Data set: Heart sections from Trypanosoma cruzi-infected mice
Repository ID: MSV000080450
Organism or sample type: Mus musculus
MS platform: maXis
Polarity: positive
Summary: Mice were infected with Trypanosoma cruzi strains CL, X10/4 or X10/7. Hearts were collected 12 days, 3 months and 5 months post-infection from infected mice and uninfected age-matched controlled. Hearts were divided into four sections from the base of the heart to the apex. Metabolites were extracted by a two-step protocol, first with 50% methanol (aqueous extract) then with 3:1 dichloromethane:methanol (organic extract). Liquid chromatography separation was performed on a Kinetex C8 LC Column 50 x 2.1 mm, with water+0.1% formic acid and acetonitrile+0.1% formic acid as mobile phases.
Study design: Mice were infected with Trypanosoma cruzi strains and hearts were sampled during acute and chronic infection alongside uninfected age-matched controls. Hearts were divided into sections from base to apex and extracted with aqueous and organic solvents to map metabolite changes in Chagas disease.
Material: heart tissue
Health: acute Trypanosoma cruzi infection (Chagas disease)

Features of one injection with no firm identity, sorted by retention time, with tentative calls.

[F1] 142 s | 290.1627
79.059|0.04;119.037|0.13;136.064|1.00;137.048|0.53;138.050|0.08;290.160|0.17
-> Ion formula probably C14H20N5O2+.

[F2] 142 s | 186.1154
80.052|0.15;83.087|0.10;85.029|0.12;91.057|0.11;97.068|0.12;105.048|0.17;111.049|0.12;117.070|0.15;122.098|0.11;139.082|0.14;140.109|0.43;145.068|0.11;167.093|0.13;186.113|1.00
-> Losses from the precursor: CH2O2 to 140.109, CH2O2 + H2O to 122.098. Small ions: 117.070 C9H9+.

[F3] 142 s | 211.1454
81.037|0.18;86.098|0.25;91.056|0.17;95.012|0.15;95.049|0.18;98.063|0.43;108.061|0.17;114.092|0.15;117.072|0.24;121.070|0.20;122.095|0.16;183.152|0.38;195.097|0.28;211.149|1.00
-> Small ions: 114.092 C6H12NO+, 86.098 C5H12N+. Often a marker: 86.098 (leucine or isoleucine immonium); isomers are possible.

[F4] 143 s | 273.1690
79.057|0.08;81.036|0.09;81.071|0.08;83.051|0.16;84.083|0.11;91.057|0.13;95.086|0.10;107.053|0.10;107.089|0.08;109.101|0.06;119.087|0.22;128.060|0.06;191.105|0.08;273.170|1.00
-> Small ions: 95.086 C7H11+, 83.051 C5H7O+, 81.071 C6H9+.

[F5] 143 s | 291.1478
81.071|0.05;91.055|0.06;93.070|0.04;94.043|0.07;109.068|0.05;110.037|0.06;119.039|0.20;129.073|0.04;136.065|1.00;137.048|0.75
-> Ion formula probably C14H19N4O3+. This scan alone may not settle the call.
Assigned peaks: 93.070: C7H9+; 91.055: C7H7+

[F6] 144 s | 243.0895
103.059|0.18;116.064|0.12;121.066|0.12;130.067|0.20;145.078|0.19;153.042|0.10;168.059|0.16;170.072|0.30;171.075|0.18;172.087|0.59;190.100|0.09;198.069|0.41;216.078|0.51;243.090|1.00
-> Composition C12H11N4O2+; not identified further. This scan alone may not settle the call.

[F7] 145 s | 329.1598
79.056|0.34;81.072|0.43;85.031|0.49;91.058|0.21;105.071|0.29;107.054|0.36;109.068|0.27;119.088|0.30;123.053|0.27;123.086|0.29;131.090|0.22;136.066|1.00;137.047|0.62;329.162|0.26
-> Small ions: 105.071 C8H9+.

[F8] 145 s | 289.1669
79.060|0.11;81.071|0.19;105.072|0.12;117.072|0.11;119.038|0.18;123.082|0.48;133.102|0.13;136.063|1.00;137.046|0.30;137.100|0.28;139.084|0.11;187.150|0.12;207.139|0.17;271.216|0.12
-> Small ions: 133.102 C10H13+, 123.082 C8H11O+, 81.071 C6H9+. Candidate ion formulas, none certain: C15H21N4O2+ 0.33.

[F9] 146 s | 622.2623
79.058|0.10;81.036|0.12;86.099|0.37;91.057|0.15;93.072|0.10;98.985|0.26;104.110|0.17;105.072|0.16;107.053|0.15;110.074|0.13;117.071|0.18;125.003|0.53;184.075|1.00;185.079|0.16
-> Small ions: 117.071 C9H9+.

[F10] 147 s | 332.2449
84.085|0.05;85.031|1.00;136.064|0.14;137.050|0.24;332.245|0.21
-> Composition C17H34NO5+; not identified further. This scan alone may not settle the call. Much of the strong signal is not assigned to this ion.

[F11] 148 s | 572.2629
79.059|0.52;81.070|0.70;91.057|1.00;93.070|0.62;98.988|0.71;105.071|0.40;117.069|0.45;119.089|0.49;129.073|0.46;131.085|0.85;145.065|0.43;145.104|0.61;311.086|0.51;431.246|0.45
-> Losses from the precursor: C2H8NO4P to 431.246. Small ions: 105.071 C8H9+, 93.070 C7H9+, 81.070 C6H9+.

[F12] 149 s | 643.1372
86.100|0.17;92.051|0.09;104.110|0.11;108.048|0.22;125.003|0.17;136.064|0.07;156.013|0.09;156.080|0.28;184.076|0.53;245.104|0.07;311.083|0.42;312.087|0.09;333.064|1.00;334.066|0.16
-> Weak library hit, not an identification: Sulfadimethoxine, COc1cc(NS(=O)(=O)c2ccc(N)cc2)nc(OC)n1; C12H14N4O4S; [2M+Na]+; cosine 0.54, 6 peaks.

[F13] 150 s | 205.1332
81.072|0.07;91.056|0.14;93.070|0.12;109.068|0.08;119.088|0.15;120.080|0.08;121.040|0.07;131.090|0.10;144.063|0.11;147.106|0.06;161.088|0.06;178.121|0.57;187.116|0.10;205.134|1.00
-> Ion formula probably C12H17N2O+.

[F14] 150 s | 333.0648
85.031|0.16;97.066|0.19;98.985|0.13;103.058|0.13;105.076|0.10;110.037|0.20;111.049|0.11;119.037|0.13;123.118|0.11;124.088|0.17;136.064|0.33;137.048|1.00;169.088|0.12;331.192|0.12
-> Tentatively Sulfadimethoxine, COc1cc(NS(=O)(=O)c2ccc(N)cc2)nc(OC)n1 (C12H14N4O4S, [M+Na]+). Likely class: Benzene and substituted derivatives. This ion alone may not settle the call.
Assigned peaks: 124.088: C6H10N3+; 103.058: C5H11S+; 97.066: C6H9O+

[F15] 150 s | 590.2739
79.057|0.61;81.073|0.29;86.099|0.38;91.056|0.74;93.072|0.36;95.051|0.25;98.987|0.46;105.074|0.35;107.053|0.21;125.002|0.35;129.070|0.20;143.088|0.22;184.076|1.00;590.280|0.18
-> Small ions: 129.070 C10H9+.

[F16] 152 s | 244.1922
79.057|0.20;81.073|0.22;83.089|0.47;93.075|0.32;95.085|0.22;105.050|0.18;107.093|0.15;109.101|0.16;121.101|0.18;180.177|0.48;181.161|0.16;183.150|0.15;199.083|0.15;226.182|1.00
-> C13H26NO3+; most likely C13H25NO3 as [M+H]+. No structure assigned. Much of the strong signal is not assigned to this ion.

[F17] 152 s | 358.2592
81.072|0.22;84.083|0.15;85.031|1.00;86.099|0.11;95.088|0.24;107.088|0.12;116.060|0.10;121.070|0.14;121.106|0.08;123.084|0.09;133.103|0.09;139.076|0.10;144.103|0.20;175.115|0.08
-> Ion formula probably C19H36NO5+. Much of the strong signal is not assigned to this ion.

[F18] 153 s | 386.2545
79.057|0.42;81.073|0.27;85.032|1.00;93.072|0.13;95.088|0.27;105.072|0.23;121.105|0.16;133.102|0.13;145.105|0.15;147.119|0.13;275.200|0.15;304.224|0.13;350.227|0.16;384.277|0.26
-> Ion formula probably C20H36NO6+. This scan alone may not settle the call. Much of the strong signal is not assigned to this ion.

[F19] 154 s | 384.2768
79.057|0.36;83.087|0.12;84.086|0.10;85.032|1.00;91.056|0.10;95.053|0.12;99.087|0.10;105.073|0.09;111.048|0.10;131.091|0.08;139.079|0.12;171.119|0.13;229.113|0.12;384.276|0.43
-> Ion formula probably C21H38NO5+. This scan alone may not settle the call. Much of the strong signal is not assigned to this ion.

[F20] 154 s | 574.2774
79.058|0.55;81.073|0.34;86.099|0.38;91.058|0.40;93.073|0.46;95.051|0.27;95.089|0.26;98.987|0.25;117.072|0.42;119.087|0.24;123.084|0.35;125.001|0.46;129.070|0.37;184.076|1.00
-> Small ions: 129.070 C10H9+, 95.051 C6H7O+.

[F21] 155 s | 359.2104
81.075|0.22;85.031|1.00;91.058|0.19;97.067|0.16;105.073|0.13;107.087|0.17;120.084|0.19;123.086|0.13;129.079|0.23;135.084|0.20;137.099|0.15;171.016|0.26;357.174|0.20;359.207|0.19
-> No confident match or formula.

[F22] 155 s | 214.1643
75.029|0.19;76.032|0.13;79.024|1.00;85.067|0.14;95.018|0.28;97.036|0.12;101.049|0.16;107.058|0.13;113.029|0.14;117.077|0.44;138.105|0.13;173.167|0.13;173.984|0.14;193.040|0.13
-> No confident match or formula.

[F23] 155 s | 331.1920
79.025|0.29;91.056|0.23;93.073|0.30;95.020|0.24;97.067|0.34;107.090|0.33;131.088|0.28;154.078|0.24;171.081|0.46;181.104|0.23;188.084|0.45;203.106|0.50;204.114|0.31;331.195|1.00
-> Not annotated.

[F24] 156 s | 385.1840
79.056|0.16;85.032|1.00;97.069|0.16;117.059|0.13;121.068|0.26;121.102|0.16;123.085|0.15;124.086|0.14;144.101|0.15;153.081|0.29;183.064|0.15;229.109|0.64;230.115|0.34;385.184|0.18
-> Ion formula probably C17H30NaO8+. This ion alone may not settle the call. Much of the strong signal is not assigned to this ion.

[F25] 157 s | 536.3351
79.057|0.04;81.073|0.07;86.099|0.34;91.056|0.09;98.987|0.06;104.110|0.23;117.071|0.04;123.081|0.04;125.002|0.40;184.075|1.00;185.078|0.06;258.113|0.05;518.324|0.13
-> C26H51NO8P+; most likely C26H50NO8P as [M+H]+. No structure assigned. Likely class: Glycerophospholipids.
Assigned peaks: 518.324: C26H49NO7P+ (H2O lost); 123.081: C8H11O+; 117.071: C9H9+

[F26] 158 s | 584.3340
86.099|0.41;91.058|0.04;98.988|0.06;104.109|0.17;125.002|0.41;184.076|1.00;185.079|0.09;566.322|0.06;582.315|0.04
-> Tentatively the lipid LPC 22:6;O (C30H50NO8P, [M+H]+).
Assigned peaks: 566.322: C30H49NO7P+ (H2O lost)

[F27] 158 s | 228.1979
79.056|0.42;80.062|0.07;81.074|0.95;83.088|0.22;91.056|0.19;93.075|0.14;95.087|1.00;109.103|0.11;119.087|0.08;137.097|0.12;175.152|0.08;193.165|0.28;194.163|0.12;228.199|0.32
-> Composition C13H26NO2+; not identified further. This scan alone may not settle the call. Much of the strong signal is not assigned to this ion.

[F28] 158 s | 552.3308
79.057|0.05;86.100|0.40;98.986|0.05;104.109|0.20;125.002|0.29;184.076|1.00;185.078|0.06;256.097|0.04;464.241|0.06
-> Tentatively the lipid PC 18:1;O (C26H50NO9P, [M+H]+).
Assigned peaks: 464.241: C21H39NO8P+ (C5H12O lost)

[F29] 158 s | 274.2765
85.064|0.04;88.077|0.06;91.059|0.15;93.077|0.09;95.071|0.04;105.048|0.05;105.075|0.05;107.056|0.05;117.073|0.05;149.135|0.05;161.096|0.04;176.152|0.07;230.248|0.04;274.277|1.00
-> Ion formula probably C16H36NO2+. This scan alone may not settle the call.
